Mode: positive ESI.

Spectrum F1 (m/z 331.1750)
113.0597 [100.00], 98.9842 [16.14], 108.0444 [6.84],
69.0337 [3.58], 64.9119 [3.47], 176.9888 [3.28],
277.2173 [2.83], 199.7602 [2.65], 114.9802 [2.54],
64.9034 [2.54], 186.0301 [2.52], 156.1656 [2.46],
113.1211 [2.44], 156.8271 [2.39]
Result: [M+H]+ of C16H26O7; best candidate, uncertain: Tetraethylene glycol dimethacrylate, C=C(C)C(=O)OCCOCCOCCOCCOC(=O)C(=C)C. Estimated probability 0.66. Eluted at 17.5 min.
Peak formulas, by exact mass: 113.0597 C6H9O2+
Structure candidates for C16H26O7 [M+H]+, most likely first: Tetraethylene glycol dimethacrylate, C=C(C)C(=O)OCCOCCOCCOCCOC(=O)C(=C)C 66%; other 34%

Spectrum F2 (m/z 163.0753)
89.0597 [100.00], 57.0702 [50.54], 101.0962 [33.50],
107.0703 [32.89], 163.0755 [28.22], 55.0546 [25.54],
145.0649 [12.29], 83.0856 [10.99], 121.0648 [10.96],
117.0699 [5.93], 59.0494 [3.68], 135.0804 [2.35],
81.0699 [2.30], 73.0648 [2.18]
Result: Composition C10H11O2+; not identified further. Eluted at 17.5 min.

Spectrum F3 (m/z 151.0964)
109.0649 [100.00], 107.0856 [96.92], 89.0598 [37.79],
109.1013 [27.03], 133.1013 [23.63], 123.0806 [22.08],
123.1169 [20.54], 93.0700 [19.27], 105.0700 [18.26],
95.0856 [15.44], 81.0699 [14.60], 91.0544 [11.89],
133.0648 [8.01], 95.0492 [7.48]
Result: Likely formula C6H14O4 ([M+H]+, ion C6H15O4+). Some main peaks are unassigned, so the spectrum may be mixed. Eluted at 17.5 min.

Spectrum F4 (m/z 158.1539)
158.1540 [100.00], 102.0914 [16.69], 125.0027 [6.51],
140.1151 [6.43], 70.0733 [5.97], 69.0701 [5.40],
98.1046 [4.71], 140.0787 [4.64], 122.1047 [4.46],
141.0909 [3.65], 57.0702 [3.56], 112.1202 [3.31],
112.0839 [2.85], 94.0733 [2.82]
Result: Likely formula C9H19NO ([M+H]+, ion C9H20NO+). Eluted at 17.6 min.

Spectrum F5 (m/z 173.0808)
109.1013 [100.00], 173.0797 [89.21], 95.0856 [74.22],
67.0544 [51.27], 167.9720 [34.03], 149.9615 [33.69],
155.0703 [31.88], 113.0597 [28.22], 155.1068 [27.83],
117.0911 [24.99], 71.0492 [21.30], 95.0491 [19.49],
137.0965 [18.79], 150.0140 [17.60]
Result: Composition C8H13O4+; not identified further. May be an in-source fragment. Estimated probability 0.99. Eluted at 17.6 min.
Peak formulas, by exact mass: 173.0797 C8H13O4+ precursor; 155.0703 C8H11O3+ (H2O lost); 117.0911 C6H13O2+ (C2O2 lost); 113.0597 C6H9O2+ (C2H4O2 lost); 95.0856 C7H11+ (CH2O4 lost); 95.0491 C6H7O+ (C2H6O3 lost); 71.0492 C4H7O+ (C4H6O3 lost); 67.0544 C5H7+ (C3H6O4 lost)

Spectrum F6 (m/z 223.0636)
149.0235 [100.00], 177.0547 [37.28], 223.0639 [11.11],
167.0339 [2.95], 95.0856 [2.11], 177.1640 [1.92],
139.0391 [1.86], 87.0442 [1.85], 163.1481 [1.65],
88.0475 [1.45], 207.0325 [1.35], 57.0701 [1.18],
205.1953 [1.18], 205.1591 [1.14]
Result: Probably not a sample metabolite as such: calcium adduct ion, CaC10H15O3+. Estimated probability 0.57. Eluted at 17.6 min.

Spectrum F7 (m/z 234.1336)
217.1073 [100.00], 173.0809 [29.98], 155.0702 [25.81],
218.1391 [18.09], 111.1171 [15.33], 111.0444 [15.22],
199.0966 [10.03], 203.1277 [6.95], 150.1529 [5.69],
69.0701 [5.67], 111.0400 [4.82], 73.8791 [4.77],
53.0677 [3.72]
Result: [M+NH4]+ of C10H16O5; probably Lactone G (AA-DEG), O=C1CCCCC(=O)OCCOCCO1 or a near isomer. Estimated probability 0.90. Eluted at 17.6 min.
Peak formulas, by exact mass: 217.1073 C10H17O5+ (NH3 lost); 199.0966 C10H15O4+ (H2O + NH3 lost); 173.0809 C8H13O4+ (C2H7NO lost); 155.0702 C8H11O3+ (C2H9NO2 lost); 111.1171 C8H15+ (C2H5NO5 lost); 111.0444 C6H7O2+ (C4H13NO3 lost); 69.0701 C5H9+ (C5H11NO5 lost)
Structure candidates for C10H16O5 [M+NH4]+, most likely first: Lactone G (AA-DEG), O=C1CCCCC(=O)OCCOCCO1 43%; other 57%

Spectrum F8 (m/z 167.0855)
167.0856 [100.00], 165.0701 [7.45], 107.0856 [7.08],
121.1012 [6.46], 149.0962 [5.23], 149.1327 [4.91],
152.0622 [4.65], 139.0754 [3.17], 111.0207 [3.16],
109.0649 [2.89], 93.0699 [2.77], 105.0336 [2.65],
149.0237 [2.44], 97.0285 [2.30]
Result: Best ion formula, uncertain: C13H11+. Eluted at 17.6 min.

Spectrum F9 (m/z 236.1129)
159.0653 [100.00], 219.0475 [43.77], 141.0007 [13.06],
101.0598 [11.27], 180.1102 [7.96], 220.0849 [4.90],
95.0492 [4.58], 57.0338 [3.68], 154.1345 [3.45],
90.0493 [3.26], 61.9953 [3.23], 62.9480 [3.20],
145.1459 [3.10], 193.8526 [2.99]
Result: [M+NH4]+ of C9H14O6; best candidate, uncertain: triacetin, CC(=O)OCC(COC(C)=O)OC(C)=O. Estimated probability 0.55. Eluted at 17.7 min.
Peak formulas, by exact mass: 159.0653 C7H11O4+ (C2H7NO2 lost); 101.0598 C5H9O2+ (C4H9NO4 lost); 95.0492 C6H7O+ (C3H11NO5 lost)
Structure candidates for C9H14O6 [M+NH4]+, most likely first: triacetin, CC(=O)OCC(COC(C)=O)OC(C)=O 55%; 1,1-diacetyloxypropan-2-yl acetate, CC(=O)OC(C)C(OC(C)=O)OC(C)=O 14%; other 31%

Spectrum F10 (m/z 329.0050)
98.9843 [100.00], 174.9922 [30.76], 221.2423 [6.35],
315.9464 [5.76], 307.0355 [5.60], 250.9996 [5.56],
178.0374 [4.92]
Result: Best ion formula, uncertain: C9H19Cl3O4P+. What was isolated is the M+2 isotope of that ion. Estimated probability 0.84. Eluted at 17.7 min.

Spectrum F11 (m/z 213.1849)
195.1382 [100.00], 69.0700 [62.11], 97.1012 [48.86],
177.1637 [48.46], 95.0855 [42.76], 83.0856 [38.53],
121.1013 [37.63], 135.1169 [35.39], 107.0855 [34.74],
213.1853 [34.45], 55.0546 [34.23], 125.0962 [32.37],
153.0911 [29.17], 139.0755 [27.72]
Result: Likely formula C13H24O2 ([M+H]+, ion C13H25O2+). Estimated probability 0.82. Eluted at 17.8 min.
Peak formulas, by exact mass: 213.1853 C13H25O2+ precursor; 177.1637 C13H21+ (2 H2O lost); 135.1169 C10H15+ (C3H10O2 lost); 125.0962 C8H13O+ (C5H12O lost); 107.0855 C8H11+ (C5H14O2 lost); 97.1012 C7H13+ (C6H12O2 lost); 95.0855 C7H11+ (C6H14O2 lost); 83.0856 C6H11+ (C7H14O2 lost); 69.0700 C5H9+ (C8H16O2 lost); 55.0546 C4H7+ (C9H18O2 lost)

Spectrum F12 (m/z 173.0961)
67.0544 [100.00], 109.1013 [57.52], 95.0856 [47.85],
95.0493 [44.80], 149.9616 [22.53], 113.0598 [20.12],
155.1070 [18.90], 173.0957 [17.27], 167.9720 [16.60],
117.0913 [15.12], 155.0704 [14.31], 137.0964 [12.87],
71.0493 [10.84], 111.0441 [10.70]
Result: Best ion formula, uncertain: C12H13O+. Eluted at 17.8 min.

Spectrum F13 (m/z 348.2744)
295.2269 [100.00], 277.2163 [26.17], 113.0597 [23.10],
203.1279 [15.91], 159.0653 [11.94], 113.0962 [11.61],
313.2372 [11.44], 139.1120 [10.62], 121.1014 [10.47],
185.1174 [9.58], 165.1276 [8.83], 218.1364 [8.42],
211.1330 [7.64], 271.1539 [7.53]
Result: Tentatively the lipid FA 18:1;O3 (C18H34O5, [M+NH4]+). Estimated probability 0.54. Eluted at 17.9 min.
Peak formulas, by exact mass: 313.2372 C18H33O4+ (H2O + NH3 lost); 295.2269 C18H31O3+ (2 H2O + NH3 lost); 277.2163 C18H29O2+ (H9NO3 lost); 203.1279 C10H19O4+ (C8H19NO lost); 185.1174 C10H17O3+ (C8H21NO2 lost); 165.1276 C11H17O+ (C7H21NO4 lost); 159.0653 C7H11O4+ (C11H27NO lost); 139.1120 C9H15O+; 121.1014 C9H13+; 113.0962 C7H13O+; 113.0597 C6H9O2+

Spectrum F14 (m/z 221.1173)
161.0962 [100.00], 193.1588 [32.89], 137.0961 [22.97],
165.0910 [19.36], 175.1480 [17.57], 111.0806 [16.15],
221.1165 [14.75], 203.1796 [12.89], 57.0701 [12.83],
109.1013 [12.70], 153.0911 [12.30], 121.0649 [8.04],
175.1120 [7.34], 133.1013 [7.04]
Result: Likely formula C13H16O3 ([M+H]+, ion C13H17O3+). Estimated probability 0.74. Eluted at 18.0 min.
Peak formulas, by exact mass: 221.1165 C13H17O3+ precursor; 175.1120 C12H15O+ (CH2O2 lost); 165.0910 C10H13O2+ (C3H4O lost); 161.0962 C11H13O+ (C2H4O2 lost); 153.0911 C9H13O2+ (C4H4O lost); 137.0961 C9H13O+ (C4H4O2 lost); 133.1013 C10H13+ (C3H4O3 lost); 121.0649 C8H9O+ (C5H8O2 lost); 111.0806 C7H11O+ (C6H6O2 lost); 109.1013 C8H13+ (C5H4O3 lost); 57.0701 C4H9+ (C9H8O3 lost)

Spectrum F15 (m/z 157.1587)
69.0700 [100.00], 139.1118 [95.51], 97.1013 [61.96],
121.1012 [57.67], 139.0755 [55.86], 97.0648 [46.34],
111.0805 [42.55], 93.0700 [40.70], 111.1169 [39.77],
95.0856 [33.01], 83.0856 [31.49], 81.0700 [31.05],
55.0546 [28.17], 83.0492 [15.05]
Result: Likely formula C10H20O ([M+H]+, ion C10H21O+). Eluted at 18.0 min.

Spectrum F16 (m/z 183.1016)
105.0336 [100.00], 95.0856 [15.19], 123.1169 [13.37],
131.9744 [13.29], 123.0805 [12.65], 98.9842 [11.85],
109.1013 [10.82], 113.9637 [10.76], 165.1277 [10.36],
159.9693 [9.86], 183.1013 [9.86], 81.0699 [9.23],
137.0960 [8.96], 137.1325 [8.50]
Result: Likely formula C10H14O3 ([M+H]+, ion C10H15O3+). Estimated probability 0.82. Eluted at 18.0 min.
Peak formulas, by exact mass: 183.1013 C10H15O3+ precursor; 137.0960 C9H13O+ (CH2O2 lost); 123.0805 C8H11O+ (C2H4O2 lost); 109.1013 C8H13+ (C2H2O3 lost); 105.0336 C7H5O+ (C3H10O2 lost); 95.0856 C7H11+ (C3H4O3 lost); 81.0699 C6H9+ (C4H6O3 lost)

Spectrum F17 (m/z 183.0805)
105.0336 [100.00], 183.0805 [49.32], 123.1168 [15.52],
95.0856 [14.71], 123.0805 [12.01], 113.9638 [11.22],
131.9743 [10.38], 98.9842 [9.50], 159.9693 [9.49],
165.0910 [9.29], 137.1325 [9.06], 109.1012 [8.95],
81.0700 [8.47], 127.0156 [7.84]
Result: Tentatively Benzophenone, O=C(c1ccccc1)c1ccccc1 or a related isomer (C13H10O, [M+H]+). Estimated probability 0.50. Eluted at 18.1 min.
Peak formulas, by exact mass: 183.0805 C13H11O+ precursor; 105.0336 C7H5O+ (C6H6 lost)
Structure candidates for C13H10O [M+H]+, most likely first: Benzophenone, O=C(c1ccccc1)c1ccccc1 36%; other 64%

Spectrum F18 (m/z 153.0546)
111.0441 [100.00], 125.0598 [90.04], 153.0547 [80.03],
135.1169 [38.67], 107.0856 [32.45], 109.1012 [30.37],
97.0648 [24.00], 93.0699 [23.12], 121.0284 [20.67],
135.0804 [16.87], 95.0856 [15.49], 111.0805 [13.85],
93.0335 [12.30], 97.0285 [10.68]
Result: Likely formula C8H8O3 ([M+H]+, ion C8H9O3+). Estimated probability 0.75. Eluted at 18.1 min.
Peak formulas, by exact mass: 153.0547 C8H9O3+ precursor; 125.0598 C7H9O2+ (CO lost); 121.0284 C7H5O2+ (CH4O lost); 111.0441 C6H7O2+ (C2H2O lost); 97.0648 C6H9O+ (C2O2 lost); 97.0285 C5H5O2+ (C3H4O lost); 93.0335 C6H5O+ (C2H4O2 lost)

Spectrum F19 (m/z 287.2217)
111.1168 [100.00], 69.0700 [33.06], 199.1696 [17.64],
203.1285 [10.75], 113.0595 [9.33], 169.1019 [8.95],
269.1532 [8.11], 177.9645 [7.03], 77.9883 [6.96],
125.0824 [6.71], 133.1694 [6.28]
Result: [M+H]+ of C16H30O4; probably 2,2,4-Trimethyl-1,3-pentadienol diisobutyrate, CC(C)C(=O)OCC(C)(C)C(OC(=O)C(C)C)C(C)C or a near isomer. Estimated probability 0.70. Eluted at 18.1 min.
Peak formulas, by exact mass: 203.1285 C10H19O4+ (C6H12 lost); 199.1696 C12H23O2+ (C4H8O2 lost); 113.0595 C6H9O2+ (C10H22O2 lost); 111.1168 C8H15+ (C8H16O4 lost); 69.0700 C5H9+
Structure candidates for C16H30O4 [M+H]+, most likely first: 2,2,4-Trimethyl-1,3-pentadienol diisobutyrate, CC(C)C(=O)OCC(C)(C)C(OC(=O)C(C)C)C(C)C 44%; other 56%

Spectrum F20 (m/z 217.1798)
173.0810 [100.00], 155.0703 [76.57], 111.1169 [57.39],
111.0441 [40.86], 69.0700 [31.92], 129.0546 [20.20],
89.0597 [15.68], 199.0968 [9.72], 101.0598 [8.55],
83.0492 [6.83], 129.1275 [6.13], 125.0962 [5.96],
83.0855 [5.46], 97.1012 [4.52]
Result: Likely formula C12H24O3 ([M+H]+, ion C12H25O3+). Eluted at 18.1 min.

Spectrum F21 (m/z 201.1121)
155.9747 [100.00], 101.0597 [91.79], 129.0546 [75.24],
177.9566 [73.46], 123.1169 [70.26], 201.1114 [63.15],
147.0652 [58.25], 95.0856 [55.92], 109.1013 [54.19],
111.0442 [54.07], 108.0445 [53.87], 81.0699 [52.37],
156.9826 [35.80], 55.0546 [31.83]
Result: The ion at 101.0597 would be the monomer if this is a proton-bound dimer. Precursor loses C6H10O4 to 55.0546. Fragments with one fitting formula: 147.0652 C6H11O4+, 129.0546 C6H9O3+, 123.1169 C9H15+, 111.0442 C6H7O2+, 109.1013 C8H13+, 101.0597 C5H9O2+, 95.0856 C7H11+, 81.0699 C6H9+, 55.0546 C4H7+. Formula: undetermined. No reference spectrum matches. Eluted at 18.1 min.

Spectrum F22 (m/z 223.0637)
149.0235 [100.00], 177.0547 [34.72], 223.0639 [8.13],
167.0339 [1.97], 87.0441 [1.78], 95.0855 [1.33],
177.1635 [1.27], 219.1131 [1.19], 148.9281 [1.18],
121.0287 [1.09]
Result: Probably not a sample metabolite as such: calcium adduct ion, CaC10H15O3+. Estimated probability 0.57. Eluted at 18.1 min.

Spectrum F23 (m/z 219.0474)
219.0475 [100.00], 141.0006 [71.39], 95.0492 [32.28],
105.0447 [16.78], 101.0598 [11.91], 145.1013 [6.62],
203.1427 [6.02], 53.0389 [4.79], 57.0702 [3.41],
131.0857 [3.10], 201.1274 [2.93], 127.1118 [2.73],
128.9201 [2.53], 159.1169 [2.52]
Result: [M+H]+ of C12H10O2S, probably Diphenylsulfone, O=S(=O)(c1ccccc1)c1ccccc1. Estimated probability 0.86. Eluted at 18.2 min.
Peak formulas, by exact mass: 219.0475 C12H11O2S+ precursor; 141.0006 C6H5O2S+ (*S(=O)(=O)c1ccccc1); 131.0857 C10H11+ (C2O2S lost); 95.0492 C6H7O+ (C6H4OS lost); 53.0389 C4H5+ (C8H6O2S lost)
Structure candidates for C12H10O2S [M+H]+, most likely first: Diphenylsulfone, O=S(=O)(c1ccccc1)c1ccccc1 86%; other 14%

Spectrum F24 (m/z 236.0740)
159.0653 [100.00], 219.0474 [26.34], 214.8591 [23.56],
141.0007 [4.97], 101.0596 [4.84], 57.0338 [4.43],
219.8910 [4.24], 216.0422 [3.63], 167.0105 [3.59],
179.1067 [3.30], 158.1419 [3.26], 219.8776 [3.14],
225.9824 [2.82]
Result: Composition C12H14NO2S+; not identified further. Another ion of the same compound would help confirm this. Some main peaks are unassigned, so the spectrum may be mixed. Eluted at 18.2 min.

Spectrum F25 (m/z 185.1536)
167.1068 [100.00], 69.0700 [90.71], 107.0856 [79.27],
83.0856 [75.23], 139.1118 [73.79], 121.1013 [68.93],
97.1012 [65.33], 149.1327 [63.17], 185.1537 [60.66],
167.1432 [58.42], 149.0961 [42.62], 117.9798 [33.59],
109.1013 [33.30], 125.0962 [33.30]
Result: Composition C11H21O2+; not identified further. Estimated probability 1.00. Eluted at 18.2 min.
Peak formulas, by exact mass: 185.1537 C11H21O2+ precursor; 167.1432 C11H19O+ (H2O lost); 149.1327 C11H17+ (2 H2O lost); 139.1118 C9H15O+ (C2H6O lost); 125.0962 C8H13O+ (C3H8O lost); 121.1013 C9H13+ (C2H8O2 lost); 109.1013 C8H13+ (C3H8O2 lost); 107.0856 C8H11+ (C3H10O2 lost); 97.1012 C7H13+ (C4H8O2 lost); 83.0856 C6H11+ (C5H10O2 lost); 69.0700 C5H9+ (C6H12O2 lost)

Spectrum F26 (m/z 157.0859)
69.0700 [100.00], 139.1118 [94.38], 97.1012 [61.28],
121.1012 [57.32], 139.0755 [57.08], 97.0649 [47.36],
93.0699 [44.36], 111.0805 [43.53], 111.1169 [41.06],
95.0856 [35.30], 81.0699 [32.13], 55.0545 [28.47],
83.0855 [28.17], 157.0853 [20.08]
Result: Likely formula C8H12O3 ([M+H]+, ion C8H13O3+). Estimated probability 0.76. Eluted at 18.2 min.
Peak formulas, by exact mass: 157.0853 C8H13O3+ precursor; 139.0755 C8H11O2+ (H2O lost); 111.0805 C7H11O+ (CH2O2 lost); 97.0649 C6H9O+ (C2H4O2 lost); 95.0856 C7H11+ (CH2O3 lost); 93.0699 C7H9+ (CH2O2 + H2O lost); 83.0855 C6H11+ (C2H2O3 lost); 81.0699 C6H9+ (C2H4O3 lost); 69.0700 C5H9+ (C3H4O3 lost); 55.0545 C4H7+ (C4H6O3 lost)

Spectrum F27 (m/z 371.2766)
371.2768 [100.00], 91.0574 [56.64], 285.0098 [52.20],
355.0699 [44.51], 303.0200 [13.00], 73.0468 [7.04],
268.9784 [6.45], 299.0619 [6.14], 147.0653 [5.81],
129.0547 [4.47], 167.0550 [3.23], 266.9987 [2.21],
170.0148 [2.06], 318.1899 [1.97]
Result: Likely siloxane background ion. Estimated probability 0.95. Eluted at 18.2 min.

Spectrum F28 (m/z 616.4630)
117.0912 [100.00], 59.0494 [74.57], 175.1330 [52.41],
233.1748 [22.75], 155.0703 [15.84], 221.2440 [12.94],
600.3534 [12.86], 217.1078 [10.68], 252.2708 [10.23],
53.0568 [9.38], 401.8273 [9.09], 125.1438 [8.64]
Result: [M+NH4]+ of C30H62O11, probably PPG (10), CC(O)COC(C)COC(C)COC(C)COC(C)COC(C)COC(C)COC(C)COC(C)COC(C)CO. Class: Organooxygen compounds. Estimated probability 0.77. Eluted at 18.2 min.
Peak formulas, by exact mass: 233.1748 C12H25O4+; 217.1078 C10H17O5+; 175.1330 C9H19O3+; 155.0703 C8H11O3+; 117.0912 C6H13O2+; 59.0494 C3H7O+
Structure candidates for C30H62O11 [M+NH4]+, most likely first: PPG (10), CC(O)COC(C)COC(C)COC(C)COC(C)COC(C)COC(C)COC(C)COC(C)COC(C)CO 77%; CC(O)COC(C)COC(C)COC(C)COC(C)COCC(C)OCC(C)OCC(C)OCC(C)OCC(C)O 6%; other 17%

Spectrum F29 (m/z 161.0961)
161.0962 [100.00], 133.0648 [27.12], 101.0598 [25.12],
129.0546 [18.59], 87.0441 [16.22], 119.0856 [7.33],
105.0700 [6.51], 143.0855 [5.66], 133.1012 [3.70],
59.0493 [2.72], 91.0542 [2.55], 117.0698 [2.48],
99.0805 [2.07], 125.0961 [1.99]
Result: Composition C11H13O+; not identified further. Eluted at 18.2 min.

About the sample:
This injection: run type: blank; method: laboratory 24
Data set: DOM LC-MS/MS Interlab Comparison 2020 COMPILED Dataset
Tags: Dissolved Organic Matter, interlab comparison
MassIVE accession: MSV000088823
